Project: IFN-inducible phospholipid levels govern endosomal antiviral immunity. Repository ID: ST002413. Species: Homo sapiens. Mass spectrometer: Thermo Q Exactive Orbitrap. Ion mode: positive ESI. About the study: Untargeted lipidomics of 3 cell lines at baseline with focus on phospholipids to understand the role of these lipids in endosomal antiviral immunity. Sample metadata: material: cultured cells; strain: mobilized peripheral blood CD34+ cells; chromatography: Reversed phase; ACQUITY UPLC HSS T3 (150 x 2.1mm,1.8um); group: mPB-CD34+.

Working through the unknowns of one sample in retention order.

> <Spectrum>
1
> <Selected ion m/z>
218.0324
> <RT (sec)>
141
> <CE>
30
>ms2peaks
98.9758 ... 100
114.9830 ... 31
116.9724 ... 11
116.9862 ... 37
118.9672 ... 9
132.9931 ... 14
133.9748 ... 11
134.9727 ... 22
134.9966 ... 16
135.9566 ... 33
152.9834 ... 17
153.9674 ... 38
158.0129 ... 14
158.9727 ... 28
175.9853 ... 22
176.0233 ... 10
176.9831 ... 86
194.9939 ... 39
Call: Reads as inorganic or metal-containing ion. The spectrum may be mixed.

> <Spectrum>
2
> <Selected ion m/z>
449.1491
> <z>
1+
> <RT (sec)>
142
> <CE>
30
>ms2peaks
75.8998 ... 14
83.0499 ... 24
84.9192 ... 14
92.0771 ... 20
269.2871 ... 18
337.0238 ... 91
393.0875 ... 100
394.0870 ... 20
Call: Mass differences fit C4H8 to 393.0875. Small ions: 83.0499 C5H7O+.

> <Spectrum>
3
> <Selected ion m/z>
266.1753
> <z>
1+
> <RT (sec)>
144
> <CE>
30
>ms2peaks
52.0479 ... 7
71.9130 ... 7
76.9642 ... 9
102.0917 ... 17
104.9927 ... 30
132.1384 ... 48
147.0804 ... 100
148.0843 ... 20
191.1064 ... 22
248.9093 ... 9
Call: Ion formula probably C15H24NO3+.
Assigned peaks: m/z 102.0917 C5H12NO+ loss of C10H12O2 | m/z 132.1384 C7H18NO+ loss of C8H6O2 | m/z 147.0804 C10H11O+ loss of C5H13NO2

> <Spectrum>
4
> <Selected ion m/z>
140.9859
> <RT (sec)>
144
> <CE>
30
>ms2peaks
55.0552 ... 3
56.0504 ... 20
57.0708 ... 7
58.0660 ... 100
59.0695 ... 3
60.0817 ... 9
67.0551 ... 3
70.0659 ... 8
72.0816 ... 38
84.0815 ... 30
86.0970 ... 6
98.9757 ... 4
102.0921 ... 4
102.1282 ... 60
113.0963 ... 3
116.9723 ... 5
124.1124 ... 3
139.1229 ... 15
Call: Unknown. The spectrum may be mixed.

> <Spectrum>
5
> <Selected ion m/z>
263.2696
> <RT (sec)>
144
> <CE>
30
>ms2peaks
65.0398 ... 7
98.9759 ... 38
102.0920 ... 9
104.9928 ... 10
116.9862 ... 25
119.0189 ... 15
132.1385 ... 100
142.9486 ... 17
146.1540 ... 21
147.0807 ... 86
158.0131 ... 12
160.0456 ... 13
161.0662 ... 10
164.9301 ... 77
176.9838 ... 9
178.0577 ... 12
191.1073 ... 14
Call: Ion formula probably C14H35N2O2+. This ion alone may not settle the call. Some main peaks are unassigned, so the spectrum may be mixed. The spectrum may be mixed.

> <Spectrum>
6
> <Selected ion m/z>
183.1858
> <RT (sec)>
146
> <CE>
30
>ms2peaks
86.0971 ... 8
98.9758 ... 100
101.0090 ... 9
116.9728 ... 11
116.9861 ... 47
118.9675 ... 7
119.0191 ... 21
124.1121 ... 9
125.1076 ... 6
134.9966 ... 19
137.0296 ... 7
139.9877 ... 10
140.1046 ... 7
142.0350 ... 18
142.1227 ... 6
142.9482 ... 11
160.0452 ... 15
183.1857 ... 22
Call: Ion formula probably C11H23N2+. The call may need more than this one scan. Some main peaks are unassigned, so the spectrum may be mixed. The spectrum may be mixed.

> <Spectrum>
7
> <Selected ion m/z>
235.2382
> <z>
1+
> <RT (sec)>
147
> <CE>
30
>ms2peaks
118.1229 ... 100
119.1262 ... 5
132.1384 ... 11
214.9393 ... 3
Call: Ion formula probably C12H31N2O2+. The call may need more than this one scan.
Assigned peaks: m/z 118.1229 C6H16NO+ loss of C6H15NO | m/z 132.1384 C7H18NO+ loss of C5H13NO

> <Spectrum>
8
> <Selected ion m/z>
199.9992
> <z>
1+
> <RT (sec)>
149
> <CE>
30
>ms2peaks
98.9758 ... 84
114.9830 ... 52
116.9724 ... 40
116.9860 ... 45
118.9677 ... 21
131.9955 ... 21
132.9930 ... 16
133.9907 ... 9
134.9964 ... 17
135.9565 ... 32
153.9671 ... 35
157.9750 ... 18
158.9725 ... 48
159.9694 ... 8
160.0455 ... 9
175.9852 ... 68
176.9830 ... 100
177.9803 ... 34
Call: Reads as inorganic or metal-containing ion.

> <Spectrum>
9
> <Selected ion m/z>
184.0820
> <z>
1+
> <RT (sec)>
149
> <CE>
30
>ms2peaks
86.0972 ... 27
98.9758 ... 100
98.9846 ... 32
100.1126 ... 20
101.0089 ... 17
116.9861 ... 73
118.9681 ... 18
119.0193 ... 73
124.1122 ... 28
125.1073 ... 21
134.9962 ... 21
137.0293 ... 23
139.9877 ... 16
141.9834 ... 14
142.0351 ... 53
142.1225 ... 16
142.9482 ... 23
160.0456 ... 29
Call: Mass differences fit C3H6 to 142.0351.

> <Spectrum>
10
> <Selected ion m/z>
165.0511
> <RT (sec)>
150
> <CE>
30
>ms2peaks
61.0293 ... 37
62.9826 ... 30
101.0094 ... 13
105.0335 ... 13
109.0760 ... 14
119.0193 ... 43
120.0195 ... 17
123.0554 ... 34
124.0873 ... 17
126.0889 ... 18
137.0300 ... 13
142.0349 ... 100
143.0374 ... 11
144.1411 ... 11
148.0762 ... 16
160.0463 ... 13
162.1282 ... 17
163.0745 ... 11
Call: Probably not a sample metabolite as such: magnesium adduct ion, MgC6H9N2O2+. A better scan would help confirm this. The spectrum may be mixed.

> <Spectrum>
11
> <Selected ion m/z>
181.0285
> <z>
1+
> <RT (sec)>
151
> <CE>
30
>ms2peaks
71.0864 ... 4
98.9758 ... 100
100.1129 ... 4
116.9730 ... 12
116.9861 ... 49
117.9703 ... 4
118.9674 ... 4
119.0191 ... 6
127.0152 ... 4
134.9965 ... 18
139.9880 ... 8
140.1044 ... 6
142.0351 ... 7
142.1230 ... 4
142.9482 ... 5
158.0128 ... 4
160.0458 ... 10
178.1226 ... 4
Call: Probably not a sample metabolite as such: calcium adduct ion, CaC6H9N2O2+.

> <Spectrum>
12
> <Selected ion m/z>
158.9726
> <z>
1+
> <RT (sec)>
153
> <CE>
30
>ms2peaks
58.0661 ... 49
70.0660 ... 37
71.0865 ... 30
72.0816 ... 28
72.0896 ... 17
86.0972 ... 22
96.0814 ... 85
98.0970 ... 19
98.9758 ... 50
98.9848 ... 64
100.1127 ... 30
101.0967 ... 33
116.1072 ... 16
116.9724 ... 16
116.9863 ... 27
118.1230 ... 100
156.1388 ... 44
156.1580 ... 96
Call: Unassigned. The spectrum may be mixed.

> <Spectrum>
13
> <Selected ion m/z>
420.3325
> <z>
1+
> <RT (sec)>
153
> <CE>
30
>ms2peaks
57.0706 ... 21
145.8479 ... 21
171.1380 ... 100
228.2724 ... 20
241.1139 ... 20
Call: Tentatively Triethylene glycol bis(2-ethylhexanoate), CCCCC(CC)C(=O)OCCOCCOCCOC(=O)C(CC)CCCC or a related isomer (C22H42O6, [M+NH4]+).
Assigned peaks: m/z 57.0706 C4H9+ | m/z 171.1380 C10H19O2+
Chance of each structure for C22H42O6 [M+NH4]+: 0.15 Triethylene glycol bis(2-ethylhexanoate), CCCCC(CC)C(=O)OCCOCCOCCOC(=O)C(CC)CCCC | 0.85 none of these

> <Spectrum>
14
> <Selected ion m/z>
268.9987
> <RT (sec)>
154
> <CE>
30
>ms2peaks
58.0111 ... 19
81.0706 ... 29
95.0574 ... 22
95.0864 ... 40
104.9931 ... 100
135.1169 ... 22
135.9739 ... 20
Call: Probably not a sample metabolite as such: salt cluster ion, C6H9O6Na4+. A better scan would help confirm this. The spectrum may be mixed.

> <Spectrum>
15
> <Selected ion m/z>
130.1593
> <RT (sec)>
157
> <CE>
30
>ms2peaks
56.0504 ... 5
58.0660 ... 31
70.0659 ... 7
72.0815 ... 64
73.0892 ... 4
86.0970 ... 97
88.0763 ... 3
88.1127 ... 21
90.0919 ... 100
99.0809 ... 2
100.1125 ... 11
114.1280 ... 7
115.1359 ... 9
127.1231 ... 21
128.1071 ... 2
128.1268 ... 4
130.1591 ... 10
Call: Composition C8H20N+; not identified further. Class: Organonitrogen compounds.
Assigned peaks: m/z 58.0660 C3H8N+ loss of C5H12 | m/z 72.0815 C4H10N+ loss of C4H10 | m/z 86.0970 C5H12N+ loss of C3H8 | m/z 88.1127 C5H14N+ loss of C3H6 | m/z 100.1125 C6H14N+ loss of C2H6 | m/z 114.1280 C7H16N+ loss of CH4 | m/z 130.1591 C8H20N+ (precursor)
Chance of each structure for C8H20N [M]+: 0.06 diethyl-methyl-propylazanium, CCC[N+](C)(CC)CC | 0.04 Tetraethylammonium, CC[N+](CC)(CC)CC | 0.90 none of these
